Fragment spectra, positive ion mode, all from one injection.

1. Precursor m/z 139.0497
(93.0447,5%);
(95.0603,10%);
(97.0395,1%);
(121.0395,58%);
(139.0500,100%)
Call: [M+H]+ of C6H6N2O2, probably Urocanic acid, O=C(O)C=Cc1cnc[nH]1. Likely class: Azoles. RT 43 s.
Ranked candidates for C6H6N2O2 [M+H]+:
  0.81 Urocanic acid, O=C(O)C=Cc1cnc[nH]1
  0.19 other
Fragment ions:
  m/z 139.0500 precursor
  m/z 121.0395 C6H5N2O+
  m/z 95.0603 C5H7N2+
  m/z 93.0447 C5H5N2+

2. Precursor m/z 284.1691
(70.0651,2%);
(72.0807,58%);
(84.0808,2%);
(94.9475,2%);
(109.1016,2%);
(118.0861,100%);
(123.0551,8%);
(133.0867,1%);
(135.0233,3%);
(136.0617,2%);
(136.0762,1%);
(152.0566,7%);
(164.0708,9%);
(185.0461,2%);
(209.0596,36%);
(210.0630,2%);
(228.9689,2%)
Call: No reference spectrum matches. No formula scored well. Fragments with one fitting formula: 118.0861 C5H12NO2+, 72.0807 C4H10N+. RT 44 s.

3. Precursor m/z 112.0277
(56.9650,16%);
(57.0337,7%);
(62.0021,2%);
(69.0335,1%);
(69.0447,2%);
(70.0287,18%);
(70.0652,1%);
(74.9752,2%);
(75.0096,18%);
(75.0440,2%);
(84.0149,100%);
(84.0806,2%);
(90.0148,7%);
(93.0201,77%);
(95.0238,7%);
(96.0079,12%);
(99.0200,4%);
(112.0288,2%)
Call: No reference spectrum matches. No formula scored well. Fragments with one fitting formula: 96.0079 C4H2NO2+, 95.0238 C4H3N2O+, 70.0287 C3H4NO+. RT 44 s.

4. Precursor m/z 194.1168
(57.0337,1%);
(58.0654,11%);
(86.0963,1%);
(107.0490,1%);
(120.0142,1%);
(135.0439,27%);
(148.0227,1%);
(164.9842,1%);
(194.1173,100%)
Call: Tentatively (4-carboxyphenyl)methyl-trimethylazanium, C[N+](C)(C)Cc1ccc(C(=O)O)cc1 or a related isomer (C11H16NO2, [M]+). RT 44 s.
Ranked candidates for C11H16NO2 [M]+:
  0.49 (4-carboxyphenyl)methyl-trimethylazanium, C[N+](C)(C)Cc1ccc(C(=O)O)cc1
  0.06 (3-carboxyphenyl)methyl-trimethylazanium, C[N+](C)(C)Cc1cccc(C(=O)O)c1
  0.45 other
Fragment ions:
  m/z 194.1173 precursor
  m/z 135.0439 C8H7O2+
  m/z 58.0654 C3H8N+

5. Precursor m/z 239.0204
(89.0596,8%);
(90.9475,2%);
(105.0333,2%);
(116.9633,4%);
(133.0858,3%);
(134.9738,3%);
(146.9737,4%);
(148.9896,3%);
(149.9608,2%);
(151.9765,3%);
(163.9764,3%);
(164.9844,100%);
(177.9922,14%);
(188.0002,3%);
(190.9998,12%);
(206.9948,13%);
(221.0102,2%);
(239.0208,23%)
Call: Probably not a sample metabolite as such: iron adduct ion, FeC6H15O6+. RT 45 s.

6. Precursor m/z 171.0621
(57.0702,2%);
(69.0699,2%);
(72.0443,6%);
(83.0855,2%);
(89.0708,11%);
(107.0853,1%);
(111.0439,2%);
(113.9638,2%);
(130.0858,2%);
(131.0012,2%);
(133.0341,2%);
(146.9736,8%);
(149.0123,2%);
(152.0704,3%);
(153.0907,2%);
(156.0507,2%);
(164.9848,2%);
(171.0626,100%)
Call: Ion formula probably C6H12NaO4+. RT 46 s.

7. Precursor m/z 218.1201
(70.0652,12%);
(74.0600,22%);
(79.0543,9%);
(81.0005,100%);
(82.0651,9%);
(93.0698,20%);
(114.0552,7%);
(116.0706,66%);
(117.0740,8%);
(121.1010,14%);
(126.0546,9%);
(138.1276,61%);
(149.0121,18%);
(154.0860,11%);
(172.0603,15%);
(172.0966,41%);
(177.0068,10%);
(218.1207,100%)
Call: Likely formula C10H19NO2S ([M+H]+, ion C10H20NO2S+). Likely class: Sulfonyls. RT 47 s.
Ranked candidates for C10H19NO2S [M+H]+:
  0.49 9-methylsulfonylnonanenitrile, CS(=O)(=O)CCCCCCCCC#N
  0.51 other
Fragment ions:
  m/z 218.1207 precursor
  m/z 154.0860 C8H12NO2+
  m/z 138.1276 C9H16N+
  m/z 126.0546 C6H8NO2+
  m/z 121.1010 C9H13+
  m/z 116.0706 C5H10NO2+
  m/z 114.0552 C5H8NO2+
  m/z 93.0698 C7H9+
  m/z 82.0651 C5H8N+
  m/z 81.0005 CH5O2S+
  m/z 79.0543 C6H7+
  m/z 74.0600 C3H8NO+
  m/z 70.0652 C4H8N+

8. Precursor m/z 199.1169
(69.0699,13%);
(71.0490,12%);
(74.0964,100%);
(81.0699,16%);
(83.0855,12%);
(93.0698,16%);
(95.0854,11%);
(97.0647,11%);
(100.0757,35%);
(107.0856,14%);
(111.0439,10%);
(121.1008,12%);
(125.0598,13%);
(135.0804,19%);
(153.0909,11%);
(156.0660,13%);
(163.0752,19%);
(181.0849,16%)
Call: Composition C7H19O6+; not identified further. This ion alone may not settle the call. Some main peaks are unassigned, so the spectrum may be mixed. RT 47 s.

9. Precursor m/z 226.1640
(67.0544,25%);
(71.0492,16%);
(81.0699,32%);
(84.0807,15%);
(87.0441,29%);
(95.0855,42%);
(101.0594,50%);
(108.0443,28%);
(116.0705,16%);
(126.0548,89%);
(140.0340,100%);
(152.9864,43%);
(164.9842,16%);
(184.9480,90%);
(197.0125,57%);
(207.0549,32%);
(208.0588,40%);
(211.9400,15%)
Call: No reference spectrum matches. No formula scored well. Fragments with one fitting formula: 95.0855 C7H11+, 84.0807 C5H10N+, 81.0699 C6H9+, 67.0544 C5H7+. Commonly read as 84.0807 (lysine or pipecolate immonium), though other structures fit. RT 47 s.

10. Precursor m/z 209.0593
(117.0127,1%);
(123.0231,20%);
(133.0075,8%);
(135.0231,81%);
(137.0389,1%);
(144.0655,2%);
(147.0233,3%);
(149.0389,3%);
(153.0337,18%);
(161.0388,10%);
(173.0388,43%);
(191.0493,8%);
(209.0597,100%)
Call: Probably not a sample metabolite as such: calcium adduct ion, CaC8H13N2O2+. This scan alone may not settle the call. RT 47 s.

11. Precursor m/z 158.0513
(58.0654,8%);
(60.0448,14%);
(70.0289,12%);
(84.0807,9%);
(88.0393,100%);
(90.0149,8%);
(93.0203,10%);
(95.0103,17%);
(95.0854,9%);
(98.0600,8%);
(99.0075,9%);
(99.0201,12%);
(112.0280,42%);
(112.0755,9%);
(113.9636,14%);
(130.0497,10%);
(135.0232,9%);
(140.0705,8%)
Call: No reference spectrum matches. No formula scored well. Fragments with one fitting formula: 112.0755 C6H10NO+, 98.0600 C5H8NO+, 84.0807 C5H10N+. RT 47 s.

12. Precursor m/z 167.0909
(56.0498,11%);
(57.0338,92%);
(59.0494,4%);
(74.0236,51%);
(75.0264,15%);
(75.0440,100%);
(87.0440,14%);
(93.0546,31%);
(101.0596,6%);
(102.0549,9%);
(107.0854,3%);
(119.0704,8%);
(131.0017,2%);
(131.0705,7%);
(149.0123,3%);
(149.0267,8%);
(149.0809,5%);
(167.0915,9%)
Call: [M+H]+ of C6H14O5, probably Diglycerol, OCC(O)COCC(O)CO. Likely class: Glycerolipids. RT 48 s.
Ranked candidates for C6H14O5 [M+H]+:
  0.75 Diglycerol, OCC(O)COCC(O)CO
  0.25 other
Fragment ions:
  m/z 167.0915 precursor
  m/z 149.0809 C6H13O4+
  m/z 131.0705 C6H11O3+
  m/z 119.0704 C5H11O3+
  m/z 101.0596 C5H9O2+
  m/z 93.0546 C3H9O3+
  m/z 87.0440 C4H7O2+
  m/z 75.0440 C3H7O2+
  m/z 57.0338 C3H5O+

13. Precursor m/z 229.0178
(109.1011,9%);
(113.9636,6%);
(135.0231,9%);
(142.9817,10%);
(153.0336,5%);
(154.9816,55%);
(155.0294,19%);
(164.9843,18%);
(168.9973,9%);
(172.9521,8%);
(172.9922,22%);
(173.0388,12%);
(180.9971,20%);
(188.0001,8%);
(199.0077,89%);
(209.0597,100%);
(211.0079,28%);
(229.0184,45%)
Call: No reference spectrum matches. No formula scored well. Losses from the precursor: H2O to 211.0079, CH2O to 199.0077. RT 49 s.

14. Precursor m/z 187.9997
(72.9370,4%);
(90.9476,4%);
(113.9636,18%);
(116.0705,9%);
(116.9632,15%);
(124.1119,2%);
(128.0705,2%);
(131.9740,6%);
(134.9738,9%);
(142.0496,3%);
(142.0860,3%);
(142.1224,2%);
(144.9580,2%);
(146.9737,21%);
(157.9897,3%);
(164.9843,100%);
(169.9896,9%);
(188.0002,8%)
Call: Likely inorganic or metal-containing ion. RT 49 s.

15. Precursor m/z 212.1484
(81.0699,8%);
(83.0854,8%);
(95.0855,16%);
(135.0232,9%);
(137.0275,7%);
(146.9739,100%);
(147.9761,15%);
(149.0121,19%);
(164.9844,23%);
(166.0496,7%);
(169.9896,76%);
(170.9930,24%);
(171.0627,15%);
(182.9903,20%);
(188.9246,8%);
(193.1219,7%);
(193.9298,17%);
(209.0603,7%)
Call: Ion formula probably C8H22NO5+. This ion alone may not settle the call. Some main peaks are unassigned, so the spectrum may be mixed. RT 50 s.

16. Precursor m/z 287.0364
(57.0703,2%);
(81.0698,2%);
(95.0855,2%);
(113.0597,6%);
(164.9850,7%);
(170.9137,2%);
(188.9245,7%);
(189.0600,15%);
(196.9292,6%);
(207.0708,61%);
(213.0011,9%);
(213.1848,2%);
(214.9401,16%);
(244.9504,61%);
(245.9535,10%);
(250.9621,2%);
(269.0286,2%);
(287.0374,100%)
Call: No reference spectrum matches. No formula scored well. Losses from the precursor: HPO3 to 207.0708, H3PO4 to 189.0600. RT 50 s.

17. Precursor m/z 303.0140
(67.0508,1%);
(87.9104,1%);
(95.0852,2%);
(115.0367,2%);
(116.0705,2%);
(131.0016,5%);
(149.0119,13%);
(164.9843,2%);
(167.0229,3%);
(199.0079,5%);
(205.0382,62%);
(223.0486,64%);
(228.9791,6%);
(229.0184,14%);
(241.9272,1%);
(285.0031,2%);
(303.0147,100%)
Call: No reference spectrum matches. No formula scored well. Losses from the precursor: HPO3 to 223.0486, H3PO4 to 205.0382. RT 51 s.

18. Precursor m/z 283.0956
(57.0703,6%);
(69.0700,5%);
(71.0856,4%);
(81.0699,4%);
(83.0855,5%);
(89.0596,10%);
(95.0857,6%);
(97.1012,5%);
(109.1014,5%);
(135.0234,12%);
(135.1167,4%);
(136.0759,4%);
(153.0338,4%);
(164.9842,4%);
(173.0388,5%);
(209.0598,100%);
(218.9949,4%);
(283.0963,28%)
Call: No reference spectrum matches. Candidate ion formulas, none certain: C17H15O4+, score 0.67. Under C17H15O4+: main product ions: 209.0598 C14H9O2+, 69.0700 C5H9+. RT 51 s.

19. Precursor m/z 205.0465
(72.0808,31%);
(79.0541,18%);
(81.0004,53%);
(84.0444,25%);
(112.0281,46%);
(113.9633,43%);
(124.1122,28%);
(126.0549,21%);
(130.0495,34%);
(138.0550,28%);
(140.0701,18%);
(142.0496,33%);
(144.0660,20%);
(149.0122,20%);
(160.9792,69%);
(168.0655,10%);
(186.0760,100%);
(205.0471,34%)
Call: Composition C6H14KO5+; not identified further. This ion alone may not settle the call. Some main peaks are unassigned, so the spectrum may be mixed. RT 54 s.

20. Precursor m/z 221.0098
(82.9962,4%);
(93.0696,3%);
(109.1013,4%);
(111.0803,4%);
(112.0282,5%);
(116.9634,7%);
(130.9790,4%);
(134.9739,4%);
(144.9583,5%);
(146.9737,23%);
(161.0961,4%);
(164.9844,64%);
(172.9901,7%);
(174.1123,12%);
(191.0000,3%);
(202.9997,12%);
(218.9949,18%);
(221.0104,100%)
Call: Probably not a sample metabolite as such: iron adduct ion, FeC6H13O5+. RT 55 s.

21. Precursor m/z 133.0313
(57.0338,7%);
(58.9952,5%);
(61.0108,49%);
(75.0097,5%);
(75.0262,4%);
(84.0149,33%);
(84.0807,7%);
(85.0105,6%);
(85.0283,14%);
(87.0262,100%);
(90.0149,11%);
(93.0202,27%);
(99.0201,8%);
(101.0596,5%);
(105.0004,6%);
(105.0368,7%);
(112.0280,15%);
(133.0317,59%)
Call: Likely formula C5H8O2S ([M+H]+, ion C5H9O2S+). This scan alone may not settle the call. RT 56 s.
Ranked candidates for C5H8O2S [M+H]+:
  0.38 3-methylsulfanyloxolan-2-one, CSC1CCOC1=O
  0.62 other
Fragment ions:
  m/z 133.0317 precursor
  m/z 105.0368 C4H9OS+
  m/z 105.0004 C3H5O2S+
  m/z 101.0596 C5H9O2+
  m/z 87.0262 C4H7S+
  m/z 85.0283 C4H5O2+
  m/z 85.0105 C4H5S+
  m/z 75.0262 C3H7S+
  m/z 61.0108 C2H5S+
  m/z 58.9952 C2H3S+
  m/z 57.0338 C3H5O+

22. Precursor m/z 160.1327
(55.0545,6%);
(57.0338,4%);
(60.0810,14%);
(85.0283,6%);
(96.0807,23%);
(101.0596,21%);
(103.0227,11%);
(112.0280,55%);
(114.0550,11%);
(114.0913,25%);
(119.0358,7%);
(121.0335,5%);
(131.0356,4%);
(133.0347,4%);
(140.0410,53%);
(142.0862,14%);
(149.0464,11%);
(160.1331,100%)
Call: Ion formula probably C8H18NO2+. RT 56 s.

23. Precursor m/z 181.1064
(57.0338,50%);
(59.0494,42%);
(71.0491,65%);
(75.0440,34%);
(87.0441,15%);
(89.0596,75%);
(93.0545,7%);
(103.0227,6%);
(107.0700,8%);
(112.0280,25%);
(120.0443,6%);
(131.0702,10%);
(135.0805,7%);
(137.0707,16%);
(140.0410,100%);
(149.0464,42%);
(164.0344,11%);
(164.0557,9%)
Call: Likely formula C7H16O5 ([M+H]+, ion C7H17O5+). RT 56 s.
Ranked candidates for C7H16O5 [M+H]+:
  0.08 3-(2-hydroxy-3-methoxypropoxy)propane-1,2-diol, COCC(O)COCC(O)CO
  0.08 3-[(2S)-3-hydroxy-2-methoxypropoxy]propane-1,2-diol, COC(CO)COCC(O)CO
  0.84 other
Fragment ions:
  m/z 131.0702 C6H11O3+
  m/z 107.0700 C4H11O3+
  m/z 93.0545 C3H9O3+
  m/z 89.0596 C4H9O2+
  m/z 87.0441 C4H7O2+
  m/z 75.0440 C3H7O2+
  m/z 71.0491 C4H7O+
  m/z 59.0494 C3H7O+
  m/z 57.0338 C3H5O+

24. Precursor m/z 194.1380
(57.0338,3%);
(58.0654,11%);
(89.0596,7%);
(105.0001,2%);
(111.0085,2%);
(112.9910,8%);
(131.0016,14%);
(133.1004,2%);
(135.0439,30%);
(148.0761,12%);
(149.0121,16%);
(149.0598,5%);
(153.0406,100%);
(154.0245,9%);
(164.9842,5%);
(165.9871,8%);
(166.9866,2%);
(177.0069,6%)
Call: Ion formula probably C8H20NO4+. This scan alone may not settle the call. Some main peaks are unassigned, so the spectrum may be mixed. RT 57 s.

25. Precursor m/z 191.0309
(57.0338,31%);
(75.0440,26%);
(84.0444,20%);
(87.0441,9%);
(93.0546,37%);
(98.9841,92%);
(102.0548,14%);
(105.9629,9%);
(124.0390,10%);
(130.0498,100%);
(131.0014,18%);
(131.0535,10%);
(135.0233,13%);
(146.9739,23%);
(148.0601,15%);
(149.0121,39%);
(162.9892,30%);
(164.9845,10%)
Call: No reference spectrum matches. No formula scored well. Losses from the precursor: H3PO4 to 93.0546. Fragments with one fitting formula: 124.0390 C6H6NO2+, 93.0546 C3H9O3+, 87.0441 C4H7O2+, 57.0338 C3H5O+. RT 59 s.

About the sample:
Source: Mandrillus sphinx
Mass spectrometer: Q Exactive
This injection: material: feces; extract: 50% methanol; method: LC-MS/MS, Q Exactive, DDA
Data set: LC-MS/MS metabolomes of fecal samples from zoo mammals
